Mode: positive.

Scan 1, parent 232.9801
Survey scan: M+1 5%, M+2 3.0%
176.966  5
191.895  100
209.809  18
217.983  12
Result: Reads as inorganic or metal-containing ion. This scan alone may not settle the call. (p = 0.78). RT = 1178 s CE 35.

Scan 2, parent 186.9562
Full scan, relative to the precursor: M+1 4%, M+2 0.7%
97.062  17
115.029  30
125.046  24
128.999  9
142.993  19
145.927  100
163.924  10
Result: Reads as inorganic or metal-containing ion. This scan alone may not settle the call. (p = 0.78). RT = 1175 s CE 35.

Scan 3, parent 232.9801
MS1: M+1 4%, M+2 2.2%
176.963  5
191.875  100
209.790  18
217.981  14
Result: Reads as inorganic or metal-containing ion. (p = 0.65). RT = 1159 s CE 35.

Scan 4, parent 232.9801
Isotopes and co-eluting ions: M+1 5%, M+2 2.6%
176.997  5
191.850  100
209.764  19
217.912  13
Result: Reads as inorganic or metal-containing ion. This scan alone may not settle the call. (p = 0.78). RT = 1180 s CE 35.

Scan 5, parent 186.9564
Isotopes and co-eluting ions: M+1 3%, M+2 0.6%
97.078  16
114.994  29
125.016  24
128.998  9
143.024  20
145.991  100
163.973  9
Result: Reads as inorganic or metal-containing ion. This scan alone may not settle the call. (p = 0.78). RT = 1170 s CE 35.

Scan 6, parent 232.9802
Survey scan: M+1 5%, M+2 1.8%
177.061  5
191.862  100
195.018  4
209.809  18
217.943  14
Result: Reads as inorganic or metal-containing ion. (p = 0.80). RT = 1171 s CE 35.

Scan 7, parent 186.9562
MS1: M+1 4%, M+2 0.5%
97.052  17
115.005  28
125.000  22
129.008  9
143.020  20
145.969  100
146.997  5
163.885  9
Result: Reads as inorganic or metal-containing ion. This scan alone may not settle the call. (p = 0.78). RT = 1163 s CE 35.

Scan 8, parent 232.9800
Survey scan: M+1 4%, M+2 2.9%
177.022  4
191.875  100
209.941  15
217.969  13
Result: Reads as inorganic or metal-containing ion. (p = 0.65). RT = 1163 s CE 35.

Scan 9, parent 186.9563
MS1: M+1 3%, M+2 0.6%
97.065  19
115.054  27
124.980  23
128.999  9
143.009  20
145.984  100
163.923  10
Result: Reads as inorganic or metal-containing ion. This scan alone may not settle the call. (p = 0.78). RT = 1168 s CE 35.

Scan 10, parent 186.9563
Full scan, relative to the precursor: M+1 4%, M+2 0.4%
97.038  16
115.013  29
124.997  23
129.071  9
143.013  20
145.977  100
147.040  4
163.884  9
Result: Reads as inorganic or metal-containing ion. This scan alone may not settle the call. (p = 0.78). RT = 1180 s CE 35.

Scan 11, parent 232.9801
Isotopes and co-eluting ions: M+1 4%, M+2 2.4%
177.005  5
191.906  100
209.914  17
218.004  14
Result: Reads as inorganic or metal-containing ion. (p = 0.65). RT = 1173 s CE 35.

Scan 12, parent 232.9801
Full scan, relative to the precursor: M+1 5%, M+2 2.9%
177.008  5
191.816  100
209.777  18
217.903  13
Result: Reads as inorganic or metal-containing ion. (p = 0.80). RT = 1156 s CE 35.

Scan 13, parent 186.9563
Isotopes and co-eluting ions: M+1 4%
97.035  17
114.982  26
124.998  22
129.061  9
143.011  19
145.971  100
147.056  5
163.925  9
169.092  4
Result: Reads as inorganic or metal-containing ion. This scan alone may not settle the call. (p = 0.78). RT = 1165 s CE 35.

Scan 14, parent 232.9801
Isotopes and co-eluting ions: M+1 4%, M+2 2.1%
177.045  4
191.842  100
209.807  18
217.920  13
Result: Reads as inorganic or metal-containing ion. (p = 0.80). RT = 1166 s CE 35.

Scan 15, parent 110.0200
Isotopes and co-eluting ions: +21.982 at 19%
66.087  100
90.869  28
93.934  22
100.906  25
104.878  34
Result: Reads as inorganic or metal-containing ion. (p = 0.65). RT = 1164 s CE 35.

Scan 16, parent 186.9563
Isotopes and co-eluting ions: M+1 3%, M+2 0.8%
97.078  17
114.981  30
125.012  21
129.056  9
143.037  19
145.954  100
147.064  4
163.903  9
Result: Reads as inorganic or metal-containing ion. (p = 0.80). RT = 1173 s CE 35.

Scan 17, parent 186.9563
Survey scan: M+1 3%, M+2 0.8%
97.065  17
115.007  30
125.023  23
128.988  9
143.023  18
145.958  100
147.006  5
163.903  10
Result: Reads as inorganic or metal-containing ion. This scan alone may not settle the call. (p = 0.78). RT = 1161 s CE 35.

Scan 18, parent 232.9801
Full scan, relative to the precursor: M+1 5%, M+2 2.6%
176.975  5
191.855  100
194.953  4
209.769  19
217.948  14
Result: Reads as inorganic or metal-containing ion. This scan alone may not settle the call. (p = 0.78). RT = 1161 s CE 35.

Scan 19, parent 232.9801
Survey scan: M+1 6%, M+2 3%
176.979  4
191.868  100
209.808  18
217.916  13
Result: Reads as inorganic or metal-containing ion. This scan alone may not settle the call. (p = 0.78). RT = 1168 s CE 35.

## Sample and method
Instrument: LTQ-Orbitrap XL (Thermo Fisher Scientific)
Sample metadata: a blank or control run
Project: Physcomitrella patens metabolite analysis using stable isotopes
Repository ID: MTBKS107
